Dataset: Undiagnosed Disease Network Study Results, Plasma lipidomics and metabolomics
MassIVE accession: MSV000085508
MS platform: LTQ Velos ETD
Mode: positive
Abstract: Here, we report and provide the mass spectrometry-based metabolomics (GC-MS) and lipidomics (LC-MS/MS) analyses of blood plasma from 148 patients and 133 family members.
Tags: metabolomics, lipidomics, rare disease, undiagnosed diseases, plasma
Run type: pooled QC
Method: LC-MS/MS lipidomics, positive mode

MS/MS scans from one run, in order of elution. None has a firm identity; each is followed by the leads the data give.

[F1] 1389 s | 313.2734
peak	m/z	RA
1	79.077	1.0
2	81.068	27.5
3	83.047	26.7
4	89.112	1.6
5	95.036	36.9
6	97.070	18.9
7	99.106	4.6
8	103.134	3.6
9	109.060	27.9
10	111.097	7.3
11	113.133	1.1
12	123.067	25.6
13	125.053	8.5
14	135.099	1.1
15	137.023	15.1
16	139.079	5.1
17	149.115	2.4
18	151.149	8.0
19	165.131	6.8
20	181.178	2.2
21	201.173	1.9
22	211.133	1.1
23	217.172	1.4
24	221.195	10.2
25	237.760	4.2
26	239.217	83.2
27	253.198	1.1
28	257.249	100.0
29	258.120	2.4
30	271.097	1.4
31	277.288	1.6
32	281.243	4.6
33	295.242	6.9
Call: Ion formula probably C19H37O3+. Possibly formed in the source. Much of the strong signal is not assigned to this ion.

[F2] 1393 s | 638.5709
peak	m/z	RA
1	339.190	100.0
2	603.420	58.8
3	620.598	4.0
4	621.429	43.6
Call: Ion formula probably C39H76NO5+. A better scan would help confirm this. Much of the strong signal is not assigned to this ion.

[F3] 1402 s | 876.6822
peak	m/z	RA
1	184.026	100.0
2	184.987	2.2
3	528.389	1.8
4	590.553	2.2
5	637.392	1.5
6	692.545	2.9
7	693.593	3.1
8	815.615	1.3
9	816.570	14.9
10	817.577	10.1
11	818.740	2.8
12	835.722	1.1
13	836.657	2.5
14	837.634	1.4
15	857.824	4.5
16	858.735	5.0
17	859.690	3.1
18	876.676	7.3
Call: Ion formula probably C52H95NO7P+. A better scan would help confirm this.

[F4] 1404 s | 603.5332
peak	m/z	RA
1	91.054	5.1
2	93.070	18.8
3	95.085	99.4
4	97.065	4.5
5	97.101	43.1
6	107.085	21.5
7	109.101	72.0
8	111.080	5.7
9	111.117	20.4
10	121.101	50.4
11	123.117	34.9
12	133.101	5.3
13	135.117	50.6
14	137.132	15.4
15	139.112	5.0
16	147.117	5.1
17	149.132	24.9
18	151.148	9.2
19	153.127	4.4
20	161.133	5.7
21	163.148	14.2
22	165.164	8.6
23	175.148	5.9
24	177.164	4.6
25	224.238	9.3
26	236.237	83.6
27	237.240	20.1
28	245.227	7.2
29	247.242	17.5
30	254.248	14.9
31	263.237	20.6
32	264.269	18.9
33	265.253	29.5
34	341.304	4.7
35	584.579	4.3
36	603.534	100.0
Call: Ion C39H71O4+, likely [M+H-H2O]+ of C39H72O5; structure open. Likely class: Glycerolipids. (p = 0.87)

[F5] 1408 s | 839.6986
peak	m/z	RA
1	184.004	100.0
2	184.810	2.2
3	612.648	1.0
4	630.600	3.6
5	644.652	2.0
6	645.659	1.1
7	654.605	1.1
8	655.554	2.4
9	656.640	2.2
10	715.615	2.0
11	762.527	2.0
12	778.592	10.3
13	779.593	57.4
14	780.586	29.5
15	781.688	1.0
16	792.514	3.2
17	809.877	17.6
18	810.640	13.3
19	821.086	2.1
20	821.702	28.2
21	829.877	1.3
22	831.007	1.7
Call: Ion formula probably C49H96N2O6P+. A better scan would help confirm this. Much of the strong signal is not assigned to this ion.

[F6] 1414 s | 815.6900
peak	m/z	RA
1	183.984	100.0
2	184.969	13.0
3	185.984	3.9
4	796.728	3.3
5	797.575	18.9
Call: Ion formula probably C47H94N2O6P+. The selected precursor is its M+2 isotope peak.

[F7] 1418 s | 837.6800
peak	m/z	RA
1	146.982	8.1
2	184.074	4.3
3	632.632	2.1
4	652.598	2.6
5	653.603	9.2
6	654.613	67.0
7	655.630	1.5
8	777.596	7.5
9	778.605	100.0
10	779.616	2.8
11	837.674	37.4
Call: Composition C47H95N2NaO6P+; not identified further.

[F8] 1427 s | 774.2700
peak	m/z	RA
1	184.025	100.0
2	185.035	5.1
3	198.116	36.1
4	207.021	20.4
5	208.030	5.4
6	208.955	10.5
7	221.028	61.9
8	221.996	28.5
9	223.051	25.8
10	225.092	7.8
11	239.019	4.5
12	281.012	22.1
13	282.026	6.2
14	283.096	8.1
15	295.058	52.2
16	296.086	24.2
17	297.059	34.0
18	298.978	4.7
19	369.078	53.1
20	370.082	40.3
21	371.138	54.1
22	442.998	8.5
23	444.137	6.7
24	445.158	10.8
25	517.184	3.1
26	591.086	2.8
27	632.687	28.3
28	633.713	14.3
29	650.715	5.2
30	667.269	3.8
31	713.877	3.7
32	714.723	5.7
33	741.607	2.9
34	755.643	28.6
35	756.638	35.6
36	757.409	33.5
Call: Reads as siloxane background ion. A better scan would help confirm this. (p = 0.93)

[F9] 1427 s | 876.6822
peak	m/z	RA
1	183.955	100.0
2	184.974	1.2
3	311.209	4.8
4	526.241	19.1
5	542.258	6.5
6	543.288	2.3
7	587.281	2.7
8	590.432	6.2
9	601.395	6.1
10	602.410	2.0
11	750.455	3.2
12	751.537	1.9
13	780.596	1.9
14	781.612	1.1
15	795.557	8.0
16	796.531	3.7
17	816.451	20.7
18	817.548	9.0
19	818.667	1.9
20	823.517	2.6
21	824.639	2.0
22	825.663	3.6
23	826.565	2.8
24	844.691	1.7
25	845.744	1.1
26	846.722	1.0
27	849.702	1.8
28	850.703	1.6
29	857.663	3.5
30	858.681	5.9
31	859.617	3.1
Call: Ion formula probably C52H95NO7P+. A better scan would help confirm this. (p = 0.79)

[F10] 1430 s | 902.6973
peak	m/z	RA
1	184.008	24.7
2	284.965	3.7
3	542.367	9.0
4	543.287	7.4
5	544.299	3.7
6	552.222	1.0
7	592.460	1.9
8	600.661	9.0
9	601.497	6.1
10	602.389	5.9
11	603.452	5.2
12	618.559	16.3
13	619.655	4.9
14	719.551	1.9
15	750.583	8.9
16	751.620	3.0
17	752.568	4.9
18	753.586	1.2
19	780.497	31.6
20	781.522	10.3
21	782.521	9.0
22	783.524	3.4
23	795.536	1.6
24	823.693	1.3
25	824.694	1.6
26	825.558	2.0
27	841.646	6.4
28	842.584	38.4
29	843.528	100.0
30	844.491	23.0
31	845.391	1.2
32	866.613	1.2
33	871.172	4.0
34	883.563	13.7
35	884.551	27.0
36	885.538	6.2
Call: Ion formula probably C54H97NO7P+. A better scan would help confirm this.

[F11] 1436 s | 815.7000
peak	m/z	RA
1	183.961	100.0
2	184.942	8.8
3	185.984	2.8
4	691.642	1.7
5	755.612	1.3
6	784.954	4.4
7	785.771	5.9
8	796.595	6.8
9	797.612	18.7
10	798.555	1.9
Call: Ion formula probably C47H96N2O6P+. Much of the strong signal is not assigned to this ion.

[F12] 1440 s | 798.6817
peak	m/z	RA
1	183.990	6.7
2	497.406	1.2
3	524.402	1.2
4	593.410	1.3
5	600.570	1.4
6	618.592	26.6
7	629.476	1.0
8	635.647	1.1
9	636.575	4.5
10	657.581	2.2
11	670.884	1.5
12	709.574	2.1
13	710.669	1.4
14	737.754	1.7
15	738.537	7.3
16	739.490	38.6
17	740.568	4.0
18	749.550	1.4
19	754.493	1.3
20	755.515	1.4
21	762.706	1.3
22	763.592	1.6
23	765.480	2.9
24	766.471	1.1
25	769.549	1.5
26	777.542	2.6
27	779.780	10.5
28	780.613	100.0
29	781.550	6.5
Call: Composition C47H92NO8+; not identified further. A better scan would help confirm this.

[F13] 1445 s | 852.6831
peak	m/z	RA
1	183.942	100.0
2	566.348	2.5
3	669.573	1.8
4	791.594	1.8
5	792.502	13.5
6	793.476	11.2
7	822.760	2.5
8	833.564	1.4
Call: Ion formula probably C50H95NO7P+. A better scan would help confirm this. Much of the strong signal is not assigned to this ion.

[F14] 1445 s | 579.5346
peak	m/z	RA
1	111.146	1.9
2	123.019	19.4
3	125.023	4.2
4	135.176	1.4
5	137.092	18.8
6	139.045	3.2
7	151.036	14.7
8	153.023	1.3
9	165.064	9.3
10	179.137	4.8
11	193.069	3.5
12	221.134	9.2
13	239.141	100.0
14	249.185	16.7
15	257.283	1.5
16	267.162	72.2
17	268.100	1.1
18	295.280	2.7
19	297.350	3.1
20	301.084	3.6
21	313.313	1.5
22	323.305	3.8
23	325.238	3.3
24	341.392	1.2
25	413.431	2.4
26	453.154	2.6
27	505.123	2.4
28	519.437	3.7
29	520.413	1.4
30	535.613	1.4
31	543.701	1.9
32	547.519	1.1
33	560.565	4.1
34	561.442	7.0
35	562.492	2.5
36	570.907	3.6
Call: Composition C37H71O4+; not identified further. A better scan would help confirm this.

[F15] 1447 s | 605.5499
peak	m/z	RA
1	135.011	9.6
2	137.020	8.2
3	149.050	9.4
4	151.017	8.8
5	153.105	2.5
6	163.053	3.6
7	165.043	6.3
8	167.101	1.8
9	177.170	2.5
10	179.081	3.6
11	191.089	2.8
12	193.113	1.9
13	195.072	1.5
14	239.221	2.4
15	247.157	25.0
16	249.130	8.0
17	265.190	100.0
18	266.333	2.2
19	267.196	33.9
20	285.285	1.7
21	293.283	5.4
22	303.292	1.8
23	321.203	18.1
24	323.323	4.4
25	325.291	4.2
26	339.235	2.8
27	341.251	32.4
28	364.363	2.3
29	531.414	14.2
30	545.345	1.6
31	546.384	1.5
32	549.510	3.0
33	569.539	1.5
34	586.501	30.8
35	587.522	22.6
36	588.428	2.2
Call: Composition C39H73O4+; not identified further. A better scan would help confirm this. Much of the strong signal is not assigned to this ion.

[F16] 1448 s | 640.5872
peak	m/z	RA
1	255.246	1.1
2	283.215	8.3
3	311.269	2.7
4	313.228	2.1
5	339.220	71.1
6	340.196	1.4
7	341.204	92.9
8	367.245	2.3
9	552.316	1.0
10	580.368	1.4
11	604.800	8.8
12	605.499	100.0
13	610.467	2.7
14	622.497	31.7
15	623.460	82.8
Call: Ion formula probably C39H78NO5+. Much of the strong signal is not assigned to this ion.
